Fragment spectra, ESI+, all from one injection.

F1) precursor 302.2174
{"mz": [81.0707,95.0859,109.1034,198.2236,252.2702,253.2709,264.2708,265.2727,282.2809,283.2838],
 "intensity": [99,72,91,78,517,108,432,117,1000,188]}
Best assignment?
Ion formula probably C16H32NO2S+. Much of the strong signal is not assigned to this ion. Retention 377 s.

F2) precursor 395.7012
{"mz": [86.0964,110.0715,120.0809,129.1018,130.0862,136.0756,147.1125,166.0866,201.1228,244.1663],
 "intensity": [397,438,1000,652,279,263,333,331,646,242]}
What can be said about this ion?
Fragments with one fitting formula: 86.0964 C5H12N+. Retention 172 s.

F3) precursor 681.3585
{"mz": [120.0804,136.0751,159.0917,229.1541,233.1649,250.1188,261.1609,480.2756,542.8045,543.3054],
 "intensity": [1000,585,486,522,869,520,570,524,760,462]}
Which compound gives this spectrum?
No annotation. Retention 225 s.

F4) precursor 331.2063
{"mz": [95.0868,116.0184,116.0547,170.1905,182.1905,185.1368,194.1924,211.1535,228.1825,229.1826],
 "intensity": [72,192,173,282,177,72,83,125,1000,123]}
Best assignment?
Candidate ion formulas, none certain: C16H31N2O3S+ 0.47. Fragments with one fitting formula: 170.1905 C11H24N+, 95.0868 C7H11+. Retention 357 s.

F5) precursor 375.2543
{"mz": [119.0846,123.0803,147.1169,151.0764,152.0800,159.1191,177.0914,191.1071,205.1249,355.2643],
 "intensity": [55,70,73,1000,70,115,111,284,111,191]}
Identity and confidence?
Tentatively CC(=CCCC1(C)CCc2cc(O)c(C)c(C)c2O1)CCCC(C)C(=O)O or a related isomer (C23H34O4, [M+H]+). Estimated probability 0.52. Retention 335 s.
Ranked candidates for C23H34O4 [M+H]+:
- CC(=CCCC1(C)CCc2cc(O)c(C)c(C)c2O1)CCCC(C)C(=O)O, p=0.34
- none of these, p=0.66
Assigned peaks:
- 119.0846 C9H11+
- 123.0803 C8H11O+
- 147.1169 C11H15+
- 151.0764 C9H11O2+
- 177.0914 C11H13O2+
- 191.1071 C12H15O2+
- 205.1249 C13H17O2+

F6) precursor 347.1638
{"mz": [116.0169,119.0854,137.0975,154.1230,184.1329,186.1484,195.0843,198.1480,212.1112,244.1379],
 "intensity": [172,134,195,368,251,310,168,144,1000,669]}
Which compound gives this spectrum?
Candidate ion formulas, none certain: C15H27N2O5S+ 0.17. Retention 245 s.

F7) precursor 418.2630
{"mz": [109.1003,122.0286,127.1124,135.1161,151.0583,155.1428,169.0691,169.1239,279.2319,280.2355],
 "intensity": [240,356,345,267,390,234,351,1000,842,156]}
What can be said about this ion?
Candidate ion formulas, none certain: C21H40NO5S+ 0.48. Retention 310 s.

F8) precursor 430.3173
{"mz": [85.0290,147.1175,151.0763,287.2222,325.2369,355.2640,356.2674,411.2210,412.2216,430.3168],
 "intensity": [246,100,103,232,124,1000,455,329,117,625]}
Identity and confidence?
Ion formula probably C23H44NO6+. Much of the strong signal is not assigned to this ion. Retention 315 s.

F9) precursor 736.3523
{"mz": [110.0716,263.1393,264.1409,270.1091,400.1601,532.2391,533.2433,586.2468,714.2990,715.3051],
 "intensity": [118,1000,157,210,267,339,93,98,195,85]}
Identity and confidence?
Unknown. Retention 260 s.

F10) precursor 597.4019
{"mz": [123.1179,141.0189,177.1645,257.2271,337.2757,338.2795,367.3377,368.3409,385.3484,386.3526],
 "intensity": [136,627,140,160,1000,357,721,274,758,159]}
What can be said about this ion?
Ion formula probably C33H57O9+. Likely class: Steroids and steroid derivatives. Estimated probability 0.65. Retention 364 s.
Assigned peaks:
- 123.1179 C9H15+
- 141.0189 C6H5O4+
- 177.1645 C13H21+
- 257.2271 C19H29+
- 337.2757 C21H37O3+
- 367.3377 C27H43+
- 385.3484 C27H45O+

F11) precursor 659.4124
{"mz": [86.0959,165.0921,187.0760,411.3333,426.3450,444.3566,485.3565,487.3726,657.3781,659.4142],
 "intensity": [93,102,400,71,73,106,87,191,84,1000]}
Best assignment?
Fragments with one fitting formula: 86.0959 C5H12N+. Retention 345 s.

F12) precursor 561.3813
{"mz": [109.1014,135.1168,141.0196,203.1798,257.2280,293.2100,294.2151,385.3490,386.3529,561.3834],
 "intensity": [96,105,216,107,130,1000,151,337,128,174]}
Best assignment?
Ion formula probably C33H53O7+. Estimated probability 0.59. Retention 388 s.
Assigned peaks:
- 109.1014 C8H13+
- 135.1168 C10H15+
- 141.0196 C6H5O4+
- 203.1798 C15H23+
- 257.2280 C19H29+
- 293.2100 C18H29O3+
- 385.3490 C27H45O+
- 561.3834 precursor

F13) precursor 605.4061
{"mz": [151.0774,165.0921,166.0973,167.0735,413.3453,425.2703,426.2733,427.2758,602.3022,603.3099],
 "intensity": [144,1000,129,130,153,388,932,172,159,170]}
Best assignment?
Ion formula probably C35H57O8+. Estimated probability 0.54. Retention 367 s.
Assigned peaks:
- 151.0774 C9H11O2+
- 165.0921 C10H13O2+
- 413.3453 C28H45O2+

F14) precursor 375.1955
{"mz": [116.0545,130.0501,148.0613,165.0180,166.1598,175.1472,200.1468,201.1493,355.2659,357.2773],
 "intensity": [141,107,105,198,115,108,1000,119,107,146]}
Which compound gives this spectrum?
Candidate ion formulas, none certain: C17H31N2O5S+ 0.10. Retention 303 s.

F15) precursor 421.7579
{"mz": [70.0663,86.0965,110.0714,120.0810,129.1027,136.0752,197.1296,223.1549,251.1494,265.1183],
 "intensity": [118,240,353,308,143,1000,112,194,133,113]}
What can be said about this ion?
Fragments with one fitting formula: 86.0965 C5H12N+, 70.0663 C4H8N+. Retention 175 s.

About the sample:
Organism or sample type: Mus musculus
Instrument: impact
Sample: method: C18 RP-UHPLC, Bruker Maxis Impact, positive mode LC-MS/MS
